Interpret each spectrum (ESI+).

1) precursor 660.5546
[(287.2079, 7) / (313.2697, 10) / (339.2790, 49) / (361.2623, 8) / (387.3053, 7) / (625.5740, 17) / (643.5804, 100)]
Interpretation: Ion formula probably C41H74NO5+. Some main peaks are unassigned, so the spectrum may be mixed. tR 57.9 min.

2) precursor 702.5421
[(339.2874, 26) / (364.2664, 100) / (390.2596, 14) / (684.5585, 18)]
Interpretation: Ion formula probably C39H77NO7P+. A better scan would help confirm this. tR 58.0 min.

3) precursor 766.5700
[(184.0241, 7) / (378.2808, 100) (C26H36NO+) / (378.9634, 6) / (389.3420, 44) (C26H45O2+) / (406.3271, 5) / (625.5916, 20) (C43H77O2+ loss of CH4NO5P) / (707.5477, 58) / (723.5479, 5) / (748.6393, 18)]
Interpretation: The ion is C44H81NO7P+. Class: Glycerophospholipids. A better scan would help confirm this. tR 58.1 min.

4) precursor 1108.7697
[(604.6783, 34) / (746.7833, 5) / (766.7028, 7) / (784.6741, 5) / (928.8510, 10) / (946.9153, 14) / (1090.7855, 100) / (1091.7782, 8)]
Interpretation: Ion formula probably C58H110NO18+. A better scan would help confirm this. Some main peaks are unassigned, so the spectrum may be mixed. tR 58.1 min.

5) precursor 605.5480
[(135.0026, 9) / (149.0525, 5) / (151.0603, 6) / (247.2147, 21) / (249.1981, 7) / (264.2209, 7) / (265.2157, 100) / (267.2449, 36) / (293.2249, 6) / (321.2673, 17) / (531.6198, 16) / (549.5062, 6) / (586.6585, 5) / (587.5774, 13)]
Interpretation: The ion is C39H73O4+. A better scan would help confirm this. tR 58.2 min.

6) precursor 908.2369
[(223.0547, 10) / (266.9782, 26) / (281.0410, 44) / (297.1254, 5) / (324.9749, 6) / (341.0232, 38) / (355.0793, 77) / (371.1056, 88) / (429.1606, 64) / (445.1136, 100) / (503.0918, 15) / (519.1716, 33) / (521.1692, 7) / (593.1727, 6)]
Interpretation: Likely siloxane background ion. A better scan would help confirm this. tR 58.2 min.

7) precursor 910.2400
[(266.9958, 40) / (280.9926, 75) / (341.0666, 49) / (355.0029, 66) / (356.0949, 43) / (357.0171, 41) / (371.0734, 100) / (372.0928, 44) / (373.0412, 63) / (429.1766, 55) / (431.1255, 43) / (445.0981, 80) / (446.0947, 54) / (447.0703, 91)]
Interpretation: Likely siloxane background ion. A better scan would help confirm this. tR 58.2 min.

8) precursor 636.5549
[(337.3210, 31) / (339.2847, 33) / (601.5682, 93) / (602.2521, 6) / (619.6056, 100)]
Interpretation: The ion is C39H74NO5+. A better scan would help confirm this. Some main peaks are unassigned, so the spectrum may be mixed. tR 58.3 min.

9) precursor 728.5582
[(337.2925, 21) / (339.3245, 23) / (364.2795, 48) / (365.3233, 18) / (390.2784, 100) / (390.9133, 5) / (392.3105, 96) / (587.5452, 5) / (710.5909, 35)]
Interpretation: Ion formula probably C41H79NO7P+. A better scan would help confirm this. tR 58.3 min.

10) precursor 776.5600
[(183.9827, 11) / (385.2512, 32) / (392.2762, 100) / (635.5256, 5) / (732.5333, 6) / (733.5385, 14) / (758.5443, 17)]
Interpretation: The ion is C45H79NO7P+. A better scan would help confirm this. tR 58.3 min.

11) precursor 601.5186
[(95.0857, 30) (C7H11+) / (97.1013, 10) (C7H13+) / (109.1013, 21) (C8H13+) / (121.1013, 14) (C9H13+) / (123.1168, 12) (C9H15+) / (135.1169, 14) (C10H15+) / (149.1325, 9) (C11H17+) / (262.2530, 9) / (263.2380, 14) (C18H31O+) / (264.2686, 8) / (265.2547, 8) / (527.4822, 11) (C36H63O2+ loss of C3H6O2) / (545.4930, 16) (C36H65O3+ loss of C3H4O) / (601.5185, 100) (C39H69O4+ precursor)]
Interpretation: Ion formula probably C39H69O4+. tR 58.3 min.

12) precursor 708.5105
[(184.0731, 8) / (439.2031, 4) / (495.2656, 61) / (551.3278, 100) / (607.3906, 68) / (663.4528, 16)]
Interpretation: Ranked ion formulas (unconfirmed): C44H71NO4P+ (score 0.11, explains 96%). Precursor loses C2H7N to 663.4528. tR 58.4 min.

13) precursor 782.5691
[(146.9818, 33) / (184.0732, 100) (C5H15NO4P+) / (577.5181, 10) (C37H69O4+) / (598.5532, 24) / (599.5580, 57) (C37H75O5+ loss of C7H6NO3P) / (722.5444, 8) / (723.5541, 22) (C42H78NO6P+•)]
Interpretation: A weak lead: PC 36:4, C44H80NO8P, [M+H]+. A better scan would help confirm this. tR 58.4 min.

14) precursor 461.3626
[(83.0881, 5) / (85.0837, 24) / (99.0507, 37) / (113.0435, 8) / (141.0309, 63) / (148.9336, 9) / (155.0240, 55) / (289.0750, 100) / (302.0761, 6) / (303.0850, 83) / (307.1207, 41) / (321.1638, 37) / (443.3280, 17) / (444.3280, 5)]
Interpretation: The ion is C29H49O4+. A better scan would help confirm this. Some main peaks are unassigned, so the spectrum may be mixed. tR 58.5 min.

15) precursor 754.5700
[(362.2822, 7) (C19H41NO3P+) / (363.3123, 30) / (364.2648, 78) (C25H34NO+) / (365.2603, 11) / (388.2849, 5) (C24H38NO3+) / (390.2911, 21) / (391.3329, 34) (C22H48O3P+) / (392.3087, 96) / (393.3126, 24) / (394.2889, 13) / (613.5565, 100) (C41H73O3+ loss of C2H8NO4P) / (695.5177, 9) / (736.5947, 33)]
Interpretation: Lipid PE O-38:4 (C43H80NO7P, [M+H]+); chains and positions are not fixed. A better scan would help confirm this. tR 58.6 min.

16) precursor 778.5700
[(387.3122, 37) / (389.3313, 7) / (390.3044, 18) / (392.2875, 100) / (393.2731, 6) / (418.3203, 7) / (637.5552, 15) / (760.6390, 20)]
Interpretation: Ion formula probably C45H81NO7P+. A better scan would help confirm this. tR 58.7 min.

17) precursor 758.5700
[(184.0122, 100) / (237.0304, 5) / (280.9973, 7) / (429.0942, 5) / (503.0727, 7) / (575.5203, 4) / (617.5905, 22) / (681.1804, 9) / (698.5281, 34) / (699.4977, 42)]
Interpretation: A weak lead: PC O-32:0;O, C40H82NO8P, [M+Na]+. Another ion of the same compound would help confirm this. tR 58.7 min.

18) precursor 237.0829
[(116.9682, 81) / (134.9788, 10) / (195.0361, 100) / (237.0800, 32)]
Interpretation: Reads as calcium adduct ion (CaC8H21O3S+). tR 58.8 min.

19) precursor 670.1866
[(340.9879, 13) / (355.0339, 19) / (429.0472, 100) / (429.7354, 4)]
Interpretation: Likely siloxane background ion. A better scan would help confirm this. tR 58.8 min.

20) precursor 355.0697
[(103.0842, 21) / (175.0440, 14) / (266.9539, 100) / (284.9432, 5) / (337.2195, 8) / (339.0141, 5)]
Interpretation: Likely siloxane background ion. A better scan would help confirm this. tR 59.1 min.

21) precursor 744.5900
[(183.9793, 96) / (504.4259, 8) / (603.6066, 100) (C41H79O2+ loss of CH4NO5P) / (684.5765, 9) / (685.5585, 19)]
Interpretation: Ion formula probably C42H83NO7P+. A better scan would help confirm this. tR 59.1 min.

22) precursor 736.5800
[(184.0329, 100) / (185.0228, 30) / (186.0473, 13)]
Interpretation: Ion formula probably C40H83NO8P+. A better scan would help confirm this. tR 59.2 min.

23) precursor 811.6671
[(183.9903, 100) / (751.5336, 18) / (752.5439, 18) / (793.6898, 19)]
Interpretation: The ion is C47H92N2O6P+. Another ion of the same compound would help confirm this. tR 59.3 min.

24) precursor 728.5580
[(337.2321, 16) / (339.2538, 22) (C20H35O4+) / (364.2341, 41) / (365.2589, 14) / (390.2385, 100) (C19H37NO5P+) / (392.2778, 66) (C23H38NO4+) / (587.5372, 5) (C39H71O3+ loss of C2H8NO4P) / (669.5005, 8) / (710.5665, 31)]
Interpretation: A weak lead: PE O-36:3, C41H78NO7P, [M+H]+. tR 59.3 min.

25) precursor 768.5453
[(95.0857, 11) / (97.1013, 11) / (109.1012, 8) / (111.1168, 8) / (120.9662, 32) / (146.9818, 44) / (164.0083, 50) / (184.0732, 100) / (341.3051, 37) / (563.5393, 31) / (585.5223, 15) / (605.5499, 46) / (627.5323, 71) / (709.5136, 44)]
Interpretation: Low-mass fragments fit 111.1168 C8H15+, 109.1012 C8H13+, 97.1013 C7H13+, 95.0857 C7H11+. tR 59.4 min.

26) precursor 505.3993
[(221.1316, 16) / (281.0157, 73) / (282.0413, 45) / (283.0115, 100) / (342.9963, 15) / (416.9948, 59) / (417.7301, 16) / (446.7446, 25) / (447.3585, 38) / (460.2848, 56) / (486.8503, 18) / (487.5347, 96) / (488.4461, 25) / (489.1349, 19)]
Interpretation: Ion formula probably C30H53N2O4+. A better scan would help confirm this. Some main peaks are unassigned, so the spectrum may be mixed. tR 59.5 min.

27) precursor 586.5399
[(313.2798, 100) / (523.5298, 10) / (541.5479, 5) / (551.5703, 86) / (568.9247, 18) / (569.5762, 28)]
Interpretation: The ion is C35H72NO5+. Some main peaks are unassigned, so the spectrum may be mixed. tR 59.6 min.

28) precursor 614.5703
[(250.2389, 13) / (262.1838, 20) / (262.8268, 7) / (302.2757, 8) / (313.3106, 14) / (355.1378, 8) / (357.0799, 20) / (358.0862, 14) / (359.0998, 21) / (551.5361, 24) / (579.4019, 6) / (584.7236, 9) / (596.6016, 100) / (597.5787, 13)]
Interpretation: Ion formula probably C37H76NO5+. Some main peaks are unassigned, so the spectrum may be mixed. tR 59.7 min.

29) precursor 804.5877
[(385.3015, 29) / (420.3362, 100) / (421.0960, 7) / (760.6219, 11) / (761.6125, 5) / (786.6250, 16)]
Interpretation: The ion is C47H83NO7P+. Class: Glycerophospholipids. A better scan would help confirm this. tR 59.7 min.

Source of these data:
Sample origin: Mus musculus
Mass spectrometer: LTQ Orbitrap Velos
This injection: material: lung; time: 1 days; method: lipidomics LC-MS/MS positive mode, LTQ Orbitrap Velos
Project: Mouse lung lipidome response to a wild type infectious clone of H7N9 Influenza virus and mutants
